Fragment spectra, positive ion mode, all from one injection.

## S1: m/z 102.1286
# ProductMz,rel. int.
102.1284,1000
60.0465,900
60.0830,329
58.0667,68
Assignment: Tentative composition C6H16N+. tR 3.9 min.

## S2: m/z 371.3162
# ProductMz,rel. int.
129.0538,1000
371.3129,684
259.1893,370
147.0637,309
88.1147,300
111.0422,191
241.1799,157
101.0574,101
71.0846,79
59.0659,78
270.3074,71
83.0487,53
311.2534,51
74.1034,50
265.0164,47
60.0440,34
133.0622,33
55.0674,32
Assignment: [M+H]+ of C22H42O4, probably Di(2-ethylhexyl) adipate, CCCCC(CC)COC(=O)CCCCC(=O)OCC(CC)CCCC. This scan alone may not settle the call. Confidence 0.84. tR 3.7 min.
Structure candidates for C22H42O4 [M+H]+, most likely first: 0.84 Di(2-ethylhexyl) adipate, CCCCC(CC)COC(=O)CCCCC(=O)OCC(CC)CCCC; 0.03 Dioctyl adipate, CCCCCCCCOC(=O)CCCCC(=O)OCCCCCCCC; 0.13 other
Peak formulas, by exact mass: m/z 371.3129 C22H43O4+ (precursor); m/z 259.1893 C14H27O4+; m/z 241.1799 C14H25O3+; m/z 129.0538 C6H9O3+; m/z 83.0487 C5H7O+; m/z 71.0846 C5H11+

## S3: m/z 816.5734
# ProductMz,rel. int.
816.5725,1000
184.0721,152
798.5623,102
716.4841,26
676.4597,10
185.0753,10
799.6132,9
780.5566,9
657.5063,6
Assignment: Tentative composition C44H83NO10P+. Another ion of the same compound would help confirm this. Confidence 0.63. tR 4.0 min.
Peak formulas, by exact mass: m/z 816.5725 C44H83NO10P+ (precursor); m/z 798.5623 C44H81NO9P+ loss of H2O; m/z 716.4841 C38H71NO9P+; m/z 184.0721 C5H15NO4P+

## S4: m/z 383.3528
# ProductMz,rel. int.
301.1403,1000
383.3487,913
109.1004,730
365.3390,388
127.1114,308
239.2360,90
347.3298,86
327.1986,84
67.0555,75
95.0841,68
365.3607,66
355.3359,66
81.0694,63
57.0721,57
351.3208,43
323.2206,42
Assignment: Tentative composition C24H47O3+. Confidence 0.81. tR 3.7 min.
Structure candidates for C24H46O3 [M+H]+, most likely first: 0.04 CCC=CCC(O)CCOC(=O)CCCCCCCCCCCCCCC (in silico); 0.04 4-(oxolan-2-yl)butan-2-yl hexadecanoate, CCCCCCCCCCCCCCCC(=O)OC(C)CCC1CCCO1; 0.03 CCCCCCCCCCCCCCCC(=O)OC1CCC(C)OC1(C)C (in silico); 0.89 other
Peak formulas, by exact mass: m/z 383.3487 C24H47O3+ (precursor); m/z 365.3390 C24H45O2+ loss of H2O; m/z 347.3298 C24H43O+ loss of 2 H2O; m/z 239.2360 C16H31O+; m/z 127.1114 C8H15O+; m/z 109.1004 C8H13+; m/z 81.0694 C6H9+

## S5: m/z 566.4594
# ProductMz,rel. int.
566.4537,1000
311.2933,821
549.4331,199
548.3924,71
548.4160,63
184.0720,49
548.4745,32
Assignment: Losses from the precursor: NH3 to 549.4331. Formula candidates: C30H64NO8+ (49% of fragment height). tR 3.8 min.

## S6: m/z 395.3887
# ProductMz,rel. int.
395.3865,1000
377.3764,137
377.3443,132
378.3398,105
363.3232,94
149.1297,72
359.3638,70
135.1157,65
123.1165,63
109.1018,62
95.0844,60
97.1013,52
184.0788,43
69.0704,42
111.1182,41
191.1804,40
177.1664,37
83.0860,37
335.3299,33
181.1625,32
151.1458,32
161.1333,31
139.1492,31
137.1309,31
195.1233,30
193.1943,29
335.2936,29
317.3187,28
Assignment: Ion formula C26H51O2+; adduct and structure open. tR 3.7 min.

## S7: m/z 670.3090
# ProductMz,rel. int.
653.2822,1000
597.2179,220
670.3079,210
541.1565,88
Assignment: Losses from the precursor: NH3 to 653.2822. Formula candidates: C32H48NO14+ (100% of fragment height); C36H45N3NaO8+ (100% of fragment height). tR 3.7 min.

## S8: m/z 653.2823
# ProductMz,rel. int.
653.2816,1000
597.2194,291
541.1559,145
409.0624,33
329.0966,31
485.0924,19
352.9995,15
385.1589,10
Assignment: Losses from the precursor: C4H8 to 597.2194. Formula candidates: C32H45O14+ (94% of fragment height). tR 3.7 min.

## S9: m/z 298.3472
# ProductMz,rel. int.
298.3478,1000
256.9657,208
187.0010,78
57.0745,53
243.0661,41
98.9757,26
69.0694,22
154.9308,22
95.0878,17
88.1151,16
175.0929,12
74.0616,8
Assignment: Tentative composition C20H44N+. tR 4.0 min.

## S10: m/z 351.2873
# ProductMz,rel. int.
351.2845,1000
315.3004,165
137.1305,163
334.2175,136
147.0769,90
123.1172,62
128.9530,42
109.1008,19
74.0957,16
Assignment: By mass alone: 123.1172 C9H15+, 109.1008 C8H13+, 74.0957 C4H12N+. tR 4.0 min.

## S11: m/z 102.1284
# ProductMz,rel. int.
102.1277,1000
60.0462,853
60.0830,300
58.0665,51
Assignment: Tentative composition C6H16N+. tR 3.6 min.

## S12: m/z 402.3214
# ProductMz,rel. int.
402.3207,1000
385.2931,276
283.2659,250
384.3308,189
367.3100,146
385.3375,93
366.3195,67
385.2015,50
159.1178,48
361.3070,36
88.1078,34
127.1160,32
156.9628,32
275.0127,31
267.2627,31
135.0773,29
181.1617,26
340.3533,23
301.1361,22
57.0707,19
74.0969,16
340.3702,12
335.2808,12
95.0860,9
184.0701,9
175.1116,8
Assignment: Losses from the precursor: NH3 to 385.2931. By mass alone: 74.0969 C4H12N+, 57.0707 C4H9+. tR 4.0 min.

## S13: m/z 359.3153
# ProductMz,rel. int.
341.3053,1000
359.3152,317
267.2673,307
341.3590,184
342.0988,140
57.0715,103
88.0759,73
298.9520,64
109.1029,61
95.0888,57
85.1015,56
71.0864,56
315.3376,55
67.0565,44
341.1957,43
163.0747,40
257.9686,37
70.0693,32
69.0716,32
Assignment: Likely the lipid MG 18:0 (C21H42O4, [M+H]+). This scan alone may not settle the call. Confidence 0.70. tR 3.7 min.
Peak formulas, by exact mass: m/z 359.3152 C21H43O4+ (precursor); m/z 341.3053 C21H41O3+ loss of H2O; m/z 267.2673 C18H35O+ loss of C3H8O3; m/z 85.1015 C6H13+

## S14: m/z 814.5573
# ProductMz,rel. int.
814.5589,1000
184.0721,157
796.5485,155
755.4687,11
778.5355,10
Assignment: Tentative composition C44H81NO10P+. Class: Glycerophospholipids. Confidence 0.83. tR 3.8 min.
Peak formulas, by exact mass: m/z 814.5589 C44H81NO10P+ (precursor); m/z 796.5485 C44H79NO9P+ loss of H2O; m/z 778.5355 C44H77NO8P+ loss of 2 H2O; m/z 184.0721 C5H15NO4P+

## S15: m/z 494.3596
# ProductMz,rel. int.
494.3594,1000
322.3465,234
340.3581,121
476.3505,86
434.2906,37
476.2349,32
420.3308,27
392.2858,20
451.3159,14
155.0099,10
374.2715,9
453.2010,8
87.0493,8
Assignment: Likely the lipid LPE O-20:1 (C25H52NO6P, [M+H]+). Confidence 0.88. tR 3.9 min.
Peak formulas, by exact mass: m/z 494.3594 C25H53NO6P+ (precursor); m/z 476.3505 C25H51NO5P+ loss of H2O; m/z 451.3159 C23H48O6P+ loss of C2H5N; m/z 340.3581 C22H46NO+; m/z 322.3465 C22H44N+; m/z 155.0099 C3H8O5P+

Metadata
Species: Homo sapiens
Material: cells
Treatment: oleic acid
Method: QTOF positive mode
Genotype: GCKR wild type overexpression
Dose: 200 uM
Time: 24 h
Medium: delipidated serum DMEM
Strain: Huh7 Lok cell line
Dataset: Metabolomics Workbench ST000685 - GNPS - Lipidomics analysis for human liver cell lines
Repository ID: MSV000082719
